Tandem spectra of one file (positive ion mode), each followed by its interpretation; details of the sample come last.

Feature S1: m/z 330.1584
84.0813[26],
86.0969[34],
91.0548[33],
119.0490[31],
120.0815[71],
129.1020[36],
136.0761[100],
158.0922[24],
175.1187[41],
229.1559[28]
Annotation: Small ions: 158.0922 C6H12N3O2+, 91.0548 C7H7+, 86.0969 C5H12N+, 84.0813 C5H10N+. RT = 164 s

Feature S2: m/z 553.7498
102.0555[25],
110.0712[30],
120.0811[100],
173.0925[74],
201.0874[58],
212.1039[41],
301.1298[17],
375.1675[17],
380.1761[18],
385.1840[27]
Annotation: Small ions: 173.0925 C7H13N2O3+, 110.0712 C5H8N3+, 102.0555 C4H8NO2+. RT = 172 s

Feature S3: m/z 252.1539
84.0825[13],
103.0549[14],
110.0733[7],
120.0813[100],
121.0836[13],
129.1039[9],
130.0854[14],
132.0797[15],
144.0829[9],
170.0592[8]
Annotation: Small ions: 103.0549 C8H7+. RT = 173 s

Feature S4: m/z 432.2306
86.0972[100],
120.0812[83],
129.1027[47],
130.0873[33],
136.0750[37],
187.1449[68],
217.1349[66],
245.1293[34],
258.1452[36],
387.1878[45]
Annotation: Small ions: 130.0873 C6H12NO2+, 86.0972 C5H12N+. RT = 174 s

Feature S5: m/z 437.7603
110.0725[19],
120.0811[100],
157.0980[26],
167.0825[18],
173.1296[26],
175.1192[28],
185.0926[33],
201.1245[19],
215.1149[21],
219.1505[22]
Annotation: Small ions: 157.0980 C7H13N2O2+. RT = 202 s

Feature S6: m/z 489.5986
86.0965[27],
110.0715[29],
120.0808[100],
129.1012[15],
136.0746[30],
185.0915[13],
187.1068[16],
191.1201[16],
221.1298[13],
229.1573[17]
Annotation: Small ions: 110.0715 C5H8N3+, 86.0965 C5H12N+. RT = 205 s

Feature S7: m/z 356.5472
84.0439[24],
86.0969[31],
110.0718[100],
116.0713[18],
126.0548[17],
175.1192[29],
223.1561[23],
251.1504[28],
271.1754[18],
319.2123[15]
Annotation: Small ions: 116.0713 C5H10NO2+, 86.0969 C5H12N+, 84.0439 C4H6NO+. RT = 206 s

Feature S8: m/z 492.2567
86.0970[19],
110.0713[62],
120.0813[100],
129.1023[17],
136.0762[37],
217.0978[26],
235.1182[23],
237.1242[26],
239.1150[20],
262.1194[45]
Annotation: Candidate ion formulas, none certain: C21H38N3O10+ (score 0.31, explains 92%). Small ions: 110.0713 C5H8N3+, 86.0970 C5H12N+. RT = 210 s

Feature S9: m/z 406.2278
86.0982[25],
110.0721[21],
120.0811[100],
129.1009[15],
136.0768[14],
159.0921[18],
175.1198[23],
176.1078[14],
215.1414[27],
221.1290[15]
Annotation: Small ions: 159.0921 C10H11N2+. RT = 215 s

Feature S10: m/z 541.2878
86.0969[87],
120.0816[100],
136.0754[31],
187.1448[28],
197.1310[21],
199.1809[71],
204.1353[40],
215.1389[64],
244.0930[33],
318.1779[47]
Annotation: Small ions: 86.0969 C5H12N+. RT = 221 s

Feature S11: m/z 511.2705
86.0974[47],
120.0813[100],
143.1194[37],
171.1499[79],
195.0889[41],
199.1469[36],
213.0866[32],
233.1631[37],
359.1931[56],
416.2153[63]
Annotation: Small ions: 171.1499 C9H19N2O+, 86.0974 C5H12N+. RT = 228 s

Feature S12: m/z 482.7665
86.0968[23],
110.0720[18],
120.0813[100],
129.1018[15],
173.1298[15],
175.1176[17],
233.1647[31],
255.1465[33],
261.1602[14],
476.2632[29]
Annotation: Small ions: 86.0968 C5H12N+. RT = 231 s

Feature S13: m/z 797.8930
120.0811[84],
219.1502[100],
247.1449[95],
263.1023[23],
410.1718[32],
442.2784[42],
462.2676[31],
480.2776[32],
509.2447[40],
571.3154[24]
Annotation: No confident match or formula. RT = 236 s

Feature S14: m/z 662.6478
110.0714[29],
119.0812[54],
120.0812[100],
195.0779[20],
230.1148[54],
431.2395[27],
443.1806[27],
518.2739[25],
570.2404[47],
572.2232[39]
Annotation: Ion formula probably C43H84NO3+. This spectrum alone may not be enough to confirm it. Some main peaks are unassigned, so the spectrum may be mixed. RT = 246 s

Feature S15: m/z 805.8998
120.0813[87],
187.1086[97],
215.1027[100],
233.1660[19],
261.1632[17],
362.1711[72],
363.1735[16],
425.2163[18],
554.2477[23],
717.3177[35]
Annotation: Unknown. RT = 265 s

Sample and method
Source: Mus musculus
Acquired on: impact
Method: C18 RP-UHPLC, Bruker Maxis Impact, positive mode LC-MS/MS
Tags: GNPS, Metabolomics, mus musculus
